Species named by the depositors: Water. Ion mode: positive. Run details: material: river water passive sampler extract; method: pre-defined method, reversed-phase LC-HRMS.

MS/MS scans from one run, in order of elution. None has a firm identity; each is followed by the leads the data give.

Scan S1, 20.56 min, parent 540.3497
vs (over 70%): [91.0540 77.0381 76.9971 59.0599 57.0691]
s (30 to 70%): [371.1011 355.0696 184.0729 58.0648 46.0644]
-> By mass alone: 91.0540 C7H7+, 58.0648 C3H8N+. Often a marker: 91.0540 (benzyl or tropylium); isomers are possible.

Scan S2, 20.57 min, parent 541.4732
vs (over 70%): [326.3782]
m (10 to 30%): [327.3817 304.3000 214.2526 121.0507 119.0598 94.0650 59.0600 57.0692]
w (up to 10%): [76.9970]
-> By mass alone: 94.0650 C6H8N+, 59.0600 C2H7N2+. Candidate ion formulas, none certain: C35H61N2O2+ 0.24.

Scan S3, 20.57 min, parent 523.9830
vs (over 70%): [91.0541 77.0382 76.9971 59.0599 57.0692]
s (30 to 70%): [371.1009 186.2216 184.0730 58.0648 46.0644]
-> By mass alone: 91.0541 C7H7+, 77.0382 C6H5+, 58.0648 C3H8N+. Often a marker: 91.0541 (benzyl or tropylium); isomers are possible.

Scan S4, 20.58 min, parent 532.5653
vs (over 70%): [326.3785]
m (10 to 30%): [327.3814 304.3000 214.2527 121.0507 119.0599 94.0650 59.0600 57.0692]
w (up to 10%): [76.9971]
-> By mass alone: 94.0650 C6H8N+, 59.0600 C2H7N2+.

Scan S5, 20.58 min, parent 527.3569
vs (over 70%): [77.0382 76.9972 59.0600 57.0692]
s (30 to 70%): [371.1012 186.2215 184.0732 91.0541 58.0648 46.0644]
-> By mass alone: 91.0541 C7H7+, 77.0382 C6H5+, 59.0600 C2H7N2+, 58.0648 C3H8N+. Often a marker: 91.0541 (benzyl or tropylium); isomers are possible.

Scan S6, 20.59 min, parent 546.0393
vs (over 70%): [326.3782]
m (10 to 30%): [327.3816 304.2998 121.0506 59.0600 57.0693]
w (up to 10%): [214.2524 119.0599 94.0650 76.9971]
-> By mass alone: 94.0650 C6H8N+, 59.0600 C2H7N2+.

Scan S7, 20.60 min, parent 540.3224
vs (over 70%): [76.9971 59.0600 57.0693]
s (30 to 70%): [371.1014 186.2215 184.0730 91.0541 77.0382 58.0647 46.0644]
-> By mass alone: 91.0541 C7H7+, 77.0382 C6H5+, 59.0600 C2H7N2+, 58.0647 C3H8N+. Often a marker: 91.0541 (benzyl or tropylium); isomers are possible.

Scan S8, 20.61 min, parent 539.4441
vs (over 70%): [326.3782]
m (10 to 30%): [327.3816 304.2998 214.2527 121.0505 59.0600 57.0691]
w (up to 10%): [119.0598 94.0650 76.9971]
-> By mass alone: 94.0650 C6H8N+, 59.0600 C2H7N2+.

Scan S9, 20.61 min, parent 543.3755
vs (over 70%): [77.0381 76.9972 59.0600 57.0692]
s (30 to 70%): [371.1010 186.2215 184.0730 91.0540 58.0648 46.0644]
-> By mass alone: 91.0540 C7H7+, 59.0600 C2H7N2+, 58.0648 C3H8N+. Often a marker: 91.0540 (benzyl or tropylium); isomers are possible.

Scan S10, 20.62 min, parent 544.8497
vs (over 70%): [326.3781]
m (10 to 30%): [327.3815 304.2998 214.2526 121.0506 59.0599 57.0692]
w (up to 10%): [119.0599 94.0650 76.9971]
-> By mass alone: 94.0650 C6H8N+.

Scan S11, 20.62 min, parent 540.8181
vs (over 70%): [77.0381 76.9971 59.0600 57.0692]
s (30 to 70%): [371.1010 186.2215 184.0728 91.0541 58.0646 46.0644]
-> By mass alone: 91.0541 C7H7+, 59.0600 C2H7N2+. Often a marker: 91.0541 (benzyl or tropylium); isomers are possible.

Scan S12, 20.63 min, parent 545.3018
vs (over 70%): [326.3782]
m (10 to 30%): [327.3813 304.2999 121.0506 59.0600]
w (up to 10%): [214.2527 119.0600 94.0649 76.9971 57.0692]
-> By mass alone: 94.0649 C6H8N+, 59.0600 C2H7N2+.

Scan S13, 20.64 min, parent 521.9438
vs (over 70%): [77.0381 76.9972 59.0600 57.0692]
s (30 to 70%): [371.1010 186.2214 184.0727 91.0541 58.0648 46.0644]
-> By mass alone: 91.0541 C7H7+, 59.0600 C2H7N2+, 58.0648 C3H8N+. Often a marker: 91.0541 (benzyl or tropylium); isomers are possible.

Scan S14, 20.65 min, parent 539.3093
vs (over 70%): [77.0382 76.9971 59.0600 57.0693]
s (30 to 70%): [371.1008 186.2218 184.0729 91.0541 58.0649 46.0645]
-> By mass alone: 91.0541 C7H7+, 77.0382 C6H5+, 59.0600 C2H7N2+, 58.0649 C3H8N+. Often a marker: 91.0541 (benzyl or tropylium); isomers are possible.

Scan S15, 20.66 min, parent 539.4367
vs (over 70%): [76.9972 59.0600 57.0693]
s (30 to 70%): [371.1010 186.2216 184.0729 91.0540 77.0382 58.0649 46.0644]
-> By mass alone: 91.0540 C7H7+, 59.0600 C2H7N2+, 58.0649 C3H8N+. Often a marker: 91.0540 (benzyl or tropylium); isomers are possible.

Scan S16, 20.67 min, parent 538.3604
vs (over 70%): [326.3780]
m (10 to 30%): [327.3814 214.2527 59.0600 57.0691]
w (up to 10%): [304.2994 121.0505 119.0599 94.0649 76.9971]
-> By mass alone: 94.0649 C6H8N+, 59.0600 C2H7N2+.

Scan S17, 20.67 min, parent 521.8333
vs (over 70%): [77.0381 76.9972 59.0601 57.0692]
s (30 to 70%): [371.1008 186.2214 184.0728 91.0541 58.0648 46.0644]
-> By mass alone: 91.0541 C7H7+, 59.0601 C2H7N2+, 58.0648 C3H8N+. Often a marker: 91.0541 (benzyl or tropylium); isomers are possible.

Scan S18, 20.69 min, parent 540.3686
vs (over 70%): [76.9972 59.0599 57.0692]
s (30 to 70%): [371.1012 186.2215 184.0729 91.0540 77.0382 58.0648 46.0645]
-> By mass alone: 91.0540 C7H7+, 77.0382 C6H5+, 58.0648 C3H8N+. Often a marker: 91.0540 (benzyl or tropylium); isomers are possible.

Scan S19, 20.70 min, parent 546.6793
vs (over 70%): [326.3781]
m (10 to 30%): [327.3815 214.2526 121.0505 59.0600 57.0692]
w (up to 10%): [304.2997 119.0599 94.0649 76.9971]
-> By mass alone: 94.0649 C6H8N+, 59.0600 C2H7N2+.

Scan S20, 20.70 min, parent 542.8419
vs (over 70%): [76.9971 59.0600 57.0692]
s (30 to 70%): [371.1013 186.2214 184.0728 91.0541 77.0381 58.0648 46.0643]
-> By mass alone: 91.0541 C7H7+, 59.0600 C2H7N2+, 58.0648 C3H8N+. Often a marker: 91.0541 (benzyl or tropylium); isomers are possible.

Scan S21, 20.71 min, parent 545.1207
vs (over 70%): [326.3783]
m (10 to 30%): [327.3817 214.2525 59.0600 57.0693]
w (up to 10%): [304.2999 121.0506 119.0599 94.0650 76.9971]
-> By mass alone: 94.0650 C6H8N+, 59.0600 C2H7N2+.

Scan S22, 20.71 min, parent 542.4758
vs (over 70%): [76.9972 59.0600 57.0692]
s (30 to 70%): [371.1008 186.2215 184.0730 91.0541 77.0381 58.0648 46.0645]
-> By mass alone: 91.0541 C7H7+, 59.0600 C2H7N2+, 58.0648 C3H8N+. Often a marker: 91.0541 (benzyl or tropylium); isomers are possible.

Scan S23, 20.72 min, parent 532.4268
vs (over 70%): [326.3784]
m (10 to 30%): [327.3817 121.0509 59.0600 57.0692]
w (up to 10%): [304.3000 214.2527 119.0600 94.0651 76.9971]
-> By mass alone: 119.0600 C7H7N2+, 94.0651 C6H8N+, 59.0600 C2H7N2+.

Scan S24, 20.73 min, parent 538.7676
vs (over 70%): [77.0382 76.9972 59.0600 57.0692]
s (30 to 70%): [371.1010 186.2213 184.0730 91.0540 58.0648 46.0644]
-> By mass alone: 91.0540 C7H7+, 77.0382 C6H5+, 59.0600 C2H7N2+, 58.0648 C3H8N+. Often a marker: 91.0540 (benzyl or tropylium); isomers are possible.

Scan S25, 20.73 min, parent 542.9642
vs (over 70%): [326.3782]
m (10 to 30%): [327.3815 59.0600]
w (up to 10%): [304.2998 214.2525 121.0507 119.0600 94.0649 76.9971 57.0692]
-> By mass alone: 94.0649 C6H8N+, 59.0600 C2H7N2+.

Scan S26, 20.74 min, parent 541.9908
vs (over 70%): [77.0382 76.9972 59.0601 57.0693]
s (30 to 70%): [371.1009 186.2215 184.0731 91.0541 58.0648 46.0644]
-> By mass alone: 91.0541 C7H7+, 77.0382 C6H5+, 59.0601 C2H7N2+, 58.0648 C3H8N+. Often a marker: 91.0541 (benzyl or tropylium); isomers are possible.

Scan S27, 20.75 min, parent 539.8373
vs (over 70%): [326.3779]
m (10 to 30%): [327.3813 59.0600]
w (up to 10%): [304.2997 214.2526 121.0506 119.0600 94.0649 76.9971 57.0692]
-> By mass alone: 119.0600 C7H7N2+, 94.0649 C6H8N+, 59.0600 C2H7N2+.

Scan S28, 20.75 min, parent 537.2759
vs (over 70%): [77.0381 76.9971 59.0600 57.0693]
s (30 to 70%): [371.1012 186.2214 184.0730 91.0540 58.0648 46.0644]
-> By mass alone: 91.0540 C7H7+, 59.0600 C2H7N2+, 58.0648 C3H8N+. Often a marker: 91.0540 (benzyl or tropylium); isomers are possible.

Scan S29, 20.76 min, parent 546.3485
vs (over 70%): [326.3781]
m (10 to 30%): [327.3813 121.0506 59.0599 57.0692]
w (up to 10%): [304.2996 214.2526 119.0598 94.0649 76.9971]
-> By mass alone: 94.0649 C6H8N+.

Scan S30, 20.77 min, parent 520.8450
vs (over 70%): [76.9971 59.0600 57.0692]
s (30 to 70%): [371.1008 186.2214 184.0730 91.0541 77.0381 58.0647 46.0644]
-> By mass alone: 91.0541 C7H7+, 59.0600 C2H7N2+, 58.0647 C3H8N+. Often a marker: 91.0541 (benzyl or tropylium); isomers are possible.

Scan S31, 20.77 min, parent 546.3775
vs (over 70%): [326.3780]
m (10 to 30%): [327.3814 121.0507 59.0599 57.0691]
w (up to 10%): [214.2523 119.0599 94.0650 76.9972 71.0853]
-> By mass alone: 94.0650 C6H8N+, 71.0853 C5H11+.

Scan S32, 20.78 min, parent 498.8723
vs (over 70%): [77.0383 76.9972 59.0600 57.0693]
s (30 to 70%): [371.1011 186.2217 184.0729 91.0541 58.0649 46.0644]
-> By mass alone: 91.0541 C7H7+, 77.0383 C6H5+, 59.0600 C2H7N2+, 58.0649 C3H8N+. Often a marker: 91.0541 (benzyl or tropylium); isomers are possible.

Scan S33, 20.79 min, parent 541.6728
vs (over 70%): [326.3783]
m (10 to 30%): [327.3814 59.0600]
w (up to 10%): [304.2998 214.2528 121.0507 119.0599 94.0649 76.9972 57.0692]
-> By mass alone: 94.0649 C6H8N+, 59.0600 C2H7N2+.

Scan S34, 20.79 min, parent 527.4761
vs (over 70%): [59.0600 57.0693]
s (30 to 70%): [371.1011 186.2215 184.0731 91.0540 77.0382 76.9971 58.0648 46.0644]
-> By mass alone: 91.0540 C7H7+, 77.0382 C6H5+, 59.0600 C2H7N2+, 58.0648 C3H8N+. Often a marker: 91.0540 (benzyl or tropylium); isomers are possible.
